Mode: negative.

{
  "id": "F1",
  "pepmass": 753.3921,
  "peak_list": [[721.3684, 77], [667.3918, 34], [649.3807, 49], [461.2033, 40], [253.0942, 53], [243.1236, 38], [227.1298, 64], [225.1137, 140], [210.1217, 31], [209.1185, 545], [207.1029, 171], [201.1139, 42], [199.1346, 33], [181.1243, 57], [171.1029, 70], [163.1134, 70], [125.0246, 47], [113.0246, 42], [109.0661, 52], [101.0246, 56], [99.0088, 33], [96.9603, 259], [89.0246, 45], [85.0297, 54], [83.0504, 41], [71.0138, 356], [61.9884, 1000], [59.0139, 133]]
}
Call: Low-mass fragments fit 171.1029 C9H15O3-, 163.1134 C11H15O-, 109.0661 C7H9O-, 101.0246 C4H5O3-, 85.0297 C4H5O2-, 71.0138 C3H3O2-, 59.0139 C2H3O2-. No confident formula. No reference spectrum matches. Collision energy 27.5.

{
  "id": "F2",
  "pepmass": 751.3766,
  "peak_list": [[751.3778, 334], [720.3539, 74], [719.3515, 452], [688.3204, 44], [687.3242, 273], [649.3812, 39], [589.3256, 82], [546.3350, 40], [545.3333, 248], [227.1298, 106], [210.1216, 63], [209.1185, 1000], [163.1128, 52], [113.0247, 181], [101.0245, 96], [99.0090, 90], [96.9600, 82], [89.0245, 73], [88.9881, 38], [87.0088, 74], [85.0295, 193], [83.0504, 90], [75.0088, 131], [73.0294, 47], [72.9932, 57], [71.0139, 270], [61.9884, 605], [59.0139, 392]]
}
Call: Precursor loses CH4O to 719.3515. Low-mass fragments fit 163.1128 C11H15O-, 113.0247 C5H5O3-, 101.0245 C4H5O3-, 99.0090 C4H3O3-, 89.0245 C3H5O3-, 87.0088 C3H3O3-, 85.0295 C4H5O2-, 83.0504 C5H7O-, 75.0088 C2H3O3-, 72.9932 C2HO3-, 71.0139 C3H3O2-, 59.0139 C2H3O2-. No confident formula. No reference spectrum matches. Collision energy 27.5.

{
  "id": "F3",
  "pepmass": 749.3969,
  "peak_list": [[639.3372, 30], [448.2259, 27], [447.2249, 83, "C21H35O10-"], [445.2094, 57, "C21H33O10-"], [381.1082, 22], [253.0935, 100, "C9H17O8-"], [235.0826, 34], [227.1290, 162, "C12H19O4-"], [221.0829, 21], [212.1373, 61], [211.1341, 999, "C12H19O3-"], [210.1217, 75], [209.1186, 1000, "C12H17O3-"], [193.1234, 29], [183.1389, 86, "C11H19O2-"], [171.1032, 25], [125.0247, 29], [101.0244, 27], [96.9605, 97], [89.0248, 32], [88.9881, 48, "C2HO4-"], [85.0296, 21], [83.0502, 55, "C5H7O-"], [75.0087, 55, "C2H3O3-"], [72.9931, 57, "C2HO3-"], [71.0139, 52, "C3H3O2-"], [61.9884, 312], [59.0139, 63, "C2H3O2-"]]
}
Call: Best ion formula, uncertain: C36H61O16-. Estimated probability 0.51. Collision energy 27.5.

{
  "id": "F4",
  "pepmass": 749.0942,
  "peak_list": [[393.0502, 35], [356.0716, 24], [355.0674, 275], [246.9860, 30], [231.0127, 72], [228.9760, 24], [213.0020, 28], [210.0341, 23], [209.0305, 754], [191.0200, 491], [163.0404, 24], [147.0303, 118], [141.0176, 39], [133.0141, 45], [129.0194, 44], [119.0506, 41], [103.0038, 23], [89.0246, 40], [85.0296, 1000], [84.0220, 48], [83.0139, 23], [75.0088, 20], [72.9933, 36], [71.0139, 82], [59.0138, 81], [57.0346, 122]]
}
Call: Low-mass fragments fit 147.0303 C5H7O5-, 85.0296 C4H5O2-, 71.0139 C3H3O2-, 59.0138 C2H3O2-, 57.0346 C3H5O-. No confident formula. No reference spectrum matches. Collision energy 27.5.

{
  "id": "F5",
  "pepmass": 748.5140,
  "peak_list": [[748.5127, 258, "C40H75ClNO9- precursor"], [713.5421, 243], [712.5371, 1000, "C40H74NO9- (loss of HCl)"], [550.4848, 62, "C34H64NO4- (loss of C6H11ClO5)"], [533.4750, 39], [532.4734, 155, "C34H62NO3-"], [278.2487, 31], [271.2281, 32], [225.2220, 38], [179.0561, 60, "C6H11O6-"], [161.0448, 22], [143.0350, 26], [119.0351, 114, "C4H7O4-"], [113.0245, 81, "C5H5O3-"], [101.0245, 136, "C4H5O3-"], [89.0245, 195, "C3H5O3-"], [85.0295, 33], [71.0139, 178, "C3H3O2-"], [59.0139, 224, "C2H3O2-"]]
}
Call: Tentatively the lipid HexCer 34:2;O3 (C40H75NO9, [M+Cl]-). Estimated probability 0.54. Collision energy 27.5.

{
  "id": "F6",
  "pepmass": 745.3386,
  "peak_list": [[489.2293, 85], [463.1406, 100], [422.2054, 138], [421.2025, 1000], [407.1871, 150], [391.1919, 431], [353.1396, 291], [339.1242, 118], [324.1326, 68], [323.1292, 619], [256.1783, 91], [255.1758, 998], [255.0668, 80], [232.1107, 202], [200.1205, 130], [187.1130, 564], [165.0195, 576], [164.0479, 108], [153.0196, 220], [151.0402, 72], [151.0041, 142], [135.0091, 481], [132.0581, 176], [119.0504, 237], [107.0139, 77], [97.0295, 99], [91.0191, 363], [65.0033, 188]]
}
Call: Formula candidates: C46H49O9-, score 0.67. The first would be C46H50O9 as [M-H]-. Assuming C46H49O9-: assigned ions: 489.2293 C30H33O6-, 463.1406 C26H23O8-, 421.2025 C26H29O5-, 407.1871 C25H27O5-, 391.1919 C25H27O4-, 353.1396 C21H21O5-, 339.1242 C20H19O5-, 323.1292 C20H19O4-, 255.1758 C18H23O-, 255.0668 C15H11O4-, 187.1130 C13H15O-, 165.0195 C8H5O4-, 153.0196 C7H5O4-, 151.0402 C8H7O3-, 119.0504 C8H7O-, 97.0295 C5H5O2-, 65.0033 C4HO-. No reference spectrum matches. Collision energy 27.5.

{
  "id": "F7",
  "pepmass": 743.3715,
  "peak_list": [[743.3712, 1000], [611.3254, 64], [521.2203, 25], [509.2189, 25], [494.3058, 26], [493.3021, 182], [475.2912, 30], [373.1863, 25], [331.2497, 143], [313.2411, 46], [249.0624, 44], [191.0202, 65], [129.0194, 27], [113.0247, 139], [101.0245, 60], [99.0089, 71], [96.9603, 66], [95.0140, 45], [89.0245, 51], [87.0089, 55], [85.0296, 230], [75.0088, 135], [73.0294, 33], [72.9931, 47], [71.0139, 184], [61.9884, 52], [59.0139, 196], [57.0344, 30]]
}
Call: Low-mass fragments fit 129.0194 C5H5O4-, 113.0247 C5H5O3-, 101.0245 C4H5O3-, 99.0089 C4H3O3-, 95.0140 C5H3O2-, 89.0245 C3H5O3-, 87.0089 C3H3O3-, 85.0296 C4H5O2-, 75.0088 C2H3O3-, 73.0294 C3H5O2-, 72.9931 C2HO3-, 71.0139 C3H3O2-, 59.0139 C2H3O2-, 57.0344 C3H5O-. No confident formula. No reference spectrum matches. Collision energy 27.5.

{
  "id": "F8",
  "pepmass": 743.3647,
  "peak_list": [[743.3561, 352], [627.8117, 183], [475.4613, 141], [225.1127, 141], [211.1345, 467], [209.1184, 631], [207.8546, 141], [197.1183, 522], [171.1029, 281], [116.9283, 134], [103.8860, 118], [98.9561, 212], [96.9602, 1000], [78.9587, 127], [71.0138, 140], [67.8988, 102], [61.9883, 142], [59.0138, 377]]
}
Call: Low-mass fragments fit 171.1029 C9H15O3-, 71.0138 C3H3O2-, 59.0138 C2H3O2-. No confident formula. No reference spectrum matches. Collision energy 27.5.

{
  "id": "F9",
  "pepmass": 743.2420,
  "peak_list": [[355.1038, 146, "C16H19O9-"], [225.0771, 127, "C11H13O5-"], [194.0540, 60], [193.0507, 1000, "C10H9O4-"], [191.0200, 32], [178.0273, 268, "C9H6O4-•"], [177.0193, 27], [175.0400, 73, "C10H7O3-"], [160.0170, 49], [149.0610, 151, "C9H9O2-"], [139.0402, 25], [137.0246, 69, "C7H5O3-"], [134.0376, 425, "C8H6O2-•"], [125.0246, 61, "C6H5O3-"], [85.0296, 52, "C4H5O2-"], [59.0138, 36]]
}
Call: Best ion formula, uncertain: C33H43O19-. Estimated probability 0.75. Collision energy 27.5.

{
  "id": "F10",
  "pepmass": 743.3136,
  "peak_list": [[387.2041, 27], [311.1140, 76, "C15H19O7-"], [269.1034, 119, "C13H17O6-"], [225.1499, 22], [191.0200, 97, "C6H7O7-"], [161.0458, 60, "C6H9O5-"], [113.0246, 46, "C5H5O3-"], [101.0245, 88, "C4H5O3-"], [85.0296, 188, "C4H5O2-"], [83.0140, 20], [73.0296, 38], [71.0138, 99, "C3H3O2-"], [59.0139, 1000, "C2H3O2-"], [57.0345, 26]]
}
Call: Best ion formula, uncertain: C35H51O17-. Estimated probability 0.83. Collision energy 27.5.

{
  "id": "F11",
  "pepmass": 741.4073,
  "peak_list": [[741.4070, 1000, "C38H61O14- precursor"], [505.2563, 39], [449.2035, 40, "C20H33O11-"], [407.1873, 85, "C25H27O5-"], [309.2074, 75, "C18H29O4-"], [295.2261, 58], [291.1972, 45, "C18H27O3-"], [277.2170, 74, "C18H29O2-"], [253.0924, 49, "C9H17O8-"], [227.1296, 36, "C12H19O4-"], [213.1131, 75, "C11H17O4-"], [211.1332, 27], [209.1181, 139, "C12H17O3-"], [197.1185, 223, "C11H17O3-"], [195.1026, 31, "C11H15O3-"], [169.1235, 660, "C10H17O2-"], [152.9957, 35], [151.1133, 117, "C10H15O-"], [119.0502, 50, "C8H7O-"], [111.0820, 34, "C7H11O-"], [101.0245, 50, "C4H5O3-"], [97.0655, 34, "C6H9O-"], [89.0247, 25], [78.9592, 38], [71.0140, 58, "C3H3O2-"], [61.9885, 26], [59.0138, 130, "C2H3O2-"], [57.0345, 29, "C3H5O-"]]
}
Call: Likely formula C38H62O14 ([M-H]-, ion C38H61O14-). Estimated probability 0.74. Collision energy 27.5.

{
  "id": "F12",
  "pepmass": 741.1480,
  "peak_list": [[741.1484, 53, "C38H29O16- precursor"], [357.0622, 98, "C18H13O8-"], [313.0716, 27], [294.2162, 80], [293.2131, 98], [277.2177, 22], [253.0934, 33], [227.1283, 32], [212.1374, 20], [211.1339, 45], [210.1221, 94], [209.1185, 228], [181.0663, 25], [166.0233, 27], [165.0195, 713, "C8H5O4-"], [122.0331, 37], [121.0297, 1000, "C7H5O2-"], [96.9602, 22], [77.0398, 30], [59.0138, 36]]
}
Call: Tentatively O=C(O)c1ccc(C(=O)OCCOC(=O)c2ccc(C(=O)OCCOC(=O)c3ccc(C(=O)OCCOC(=O)c4ccc(C(=O)O)cc4)cc3)cc2)cc1 (C38H30O16, [M-H]-). Estimated probability 0.53. Collision energy 27.5.
Candidates for C38H30O16 [M-H]-, with the chance of each: 0.53 O=C(O)c1ccc(C(=O)OCCOC(=O)c2ccc(C(=O)OCCOC(=O)c3ccc(C(=O)OCCOC(=O)c4ccc(C(=O)O)cc4)cc3)cc2)cc1; 0.03 O=C(O)c1cccc(C(=O)OCCOC(=O)c2cccc(C(=O)OCCOC(=O)c3cccc(C(=O)OCCOC(=O)c4cccc(C(=O)O)c4)c3)c2)c1 (in silico); 0.44 none of these

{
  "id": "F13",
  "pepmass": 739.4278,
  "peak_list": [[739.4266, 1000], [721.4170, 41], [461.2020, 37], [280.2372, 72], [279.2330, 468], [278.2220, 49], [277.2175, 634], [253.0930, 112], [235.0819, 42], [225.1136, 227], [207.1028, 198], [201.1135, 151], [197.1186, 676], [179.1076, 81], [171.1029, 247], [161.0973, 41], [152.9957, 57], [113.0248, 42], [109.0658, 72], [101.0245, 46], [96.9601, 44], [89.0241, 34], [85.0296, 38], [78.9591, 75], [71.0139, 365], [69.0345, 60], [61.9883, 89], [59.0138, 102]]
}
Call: Low-mass fragments fit 171.1029 C9H15O3-, 113.0248 C5H5O3-, 109.0658 C7H9O-, 101.0245 C4H5O3-, 89.0241 C3H5O3-, 85.0296 C4H5O2-, 71.0139 C3H3O2-, 69.0345 C4H5O-, 59.0138 C2H3O2-. No confident formula. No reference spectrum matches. Collision energy 27.5.

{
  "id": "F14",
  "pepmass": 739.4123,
  "peak_list": [[695.4197, 187], [654.4141, 115], [653.4127, 754, "C32H61O13- (loss of C3H2O3)"], [636.4051, 177], [635.4008, 1000, "C32H59O12- (loss of C3H4O4)"], [491.3586, 100, "C26H51O8-"], [473.3499, 54, "C26H49O7-"], [280.2370, 41], [279.2346, 52], [225.1132, 133, "C12H17O4-"], [209.1185, 190, "C12H17O3-"], [161.0455, 70, "C6H9O5-"], [125.0246, 93, "C6H5O3-"], [114.0288, 41], [113.0245, 232, "C5H5O3-"], [101.0244, 314, "C4H5O3-"], [99.0088, 73, "C4H3O3-"], [96.9601, 227], [95.0142, 73, "C5H3O2-"], [89.0244, 119, "C3H5O3-"], [85.0296, 263, "C4H5O2-"], [83.0142, 103, "C4H3O2-"], [78.9592, 92], [73.0295, 184, "C3H5O2-"], [71.0139, 504, "C3H3O2-"], [61.9884, 463], [59.0139, 807, "C2H3O2-"], [57.0344, 40, "C3H5O-"]]
}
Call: Best ion formula, uncertain: C35H63O16-. Estimated probability 0.89. Collision energy 27.5.

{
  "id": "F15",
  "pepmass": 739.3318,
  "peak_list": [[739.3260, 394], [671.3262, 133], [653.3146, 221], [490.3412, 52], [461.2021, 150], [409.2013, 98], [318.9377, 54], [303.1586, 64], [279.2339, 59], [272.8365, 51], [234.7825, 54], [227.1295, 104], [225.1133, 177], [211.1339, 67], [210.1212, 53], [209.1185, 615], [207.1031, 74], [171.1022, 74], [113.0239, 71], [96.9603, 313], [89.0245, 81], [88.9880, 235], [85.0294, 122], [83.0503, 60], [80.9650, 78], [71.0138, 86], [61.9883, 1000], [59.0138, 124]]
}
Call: Low-mass fragments fit 89.0245 C3H5O3-, 85.0294 C4H5O2-, 83.0503 C5H7O-, 71.0138 C3H3O2-, 59.0138 C2H3O2-. No confident formula. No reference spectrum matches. Collision energy 27.5.

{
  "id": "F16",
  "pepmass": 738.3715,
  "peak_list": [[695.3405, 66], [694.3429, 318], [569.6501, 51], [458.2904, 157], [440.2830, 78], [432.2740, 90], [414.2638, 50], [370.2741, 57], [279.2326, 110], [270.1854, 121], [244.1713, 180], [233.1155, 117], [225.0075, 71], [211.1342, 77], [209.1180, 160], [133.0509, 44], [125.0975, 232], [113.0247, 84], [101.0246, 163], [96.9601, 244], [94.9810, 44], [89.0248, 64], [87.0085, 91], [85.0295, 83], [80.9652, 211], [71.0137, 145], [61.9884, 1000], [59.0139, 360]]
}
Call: Low-mass fragments fit 125.0975 C8H13O-, 113.0247 C5H5O3-, 101.0246 C4H5O3-, 89.0248 C3H5O3-, 87.0085 C3H3O3-, 85.0295 C4H5O2-, 71.0137 C3H3O2-, 59.0139 C2H3O2-. No confident formula. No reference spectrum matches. Collision energy 27.5.

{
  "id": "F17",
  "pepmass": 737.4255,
  "peak_list": [[737.4233, 374, "C36H66O13P- precursor"], [383.9190, 98], [279.2322, 452], [277.2166, 247], [255.2333, 1000, "C16H31O2-"], [227.1282, 140], [209.1186, 523, "C12H17O3-"], [208.8605, 95], [86.9731, 87], [78.9596, 115, "O3P-"], [59.0139, 134, "C2H3O2-"]]
}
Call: Best ion formula, uncertain: C36H66O13P-. Collision energy 27.5.

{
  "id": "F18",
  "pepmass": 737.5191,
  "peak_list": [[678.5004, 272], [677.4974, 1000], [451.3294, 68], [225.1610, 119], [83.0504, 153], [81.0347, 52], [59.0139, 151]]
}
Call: Precursor loses C2H4O2 to 677.4974. Low-mass fragments fit 83.0504 C5H7O-, 81.0347 C5H5O-, 59.0139 C2H3O2-. No confident formula. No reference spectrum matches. Collision energy 27.5.

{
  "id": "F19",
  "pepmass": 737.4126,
  "peak_list": [[737.4122, 1000, "C39H61O13- precursor"], [477.1968, 13], [278.2211, 52], [277.2174, 518, "C18H29O2-"], [253.0927, 25, "C9H17O8-"], [241.1082, 21, "C12H17O5-"], [223.0978, 19], [198.1216, 21], [197.1185, 433, "C11H17O3-"], [179.1079, 71, "C11H15O2-"], [169.1231, 16], [161.0972, 39, "C11H13O-"], [153.1284, 13], [151.1128, 24, "C10H15O-"], [125.0973, 21, "C8H13O-"], [123.0816, 16], [113.0245, 17], [101.0245, 30, "C4H5O3-"], [89.0245, 16], [85.0296, 13], [71.0503, 11], [71.0139, 50, "C3H3O2-"], [69.0347, 42, "C4H5O-"], [59.0139, 50, "C2H3O2-"], [57.0346, 11]]
}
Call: Likely formula C39H62O13 ([M-H]-, ion C39H61O13-). Estimated probability 0.77. Collision energy 27.5.

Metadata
Study organism: Rhynchosia volubilis
Acquired on: Q Exactive
Title: Reference metabolome of Rhynchosia volubilis, several tissues, redundant spectra removed
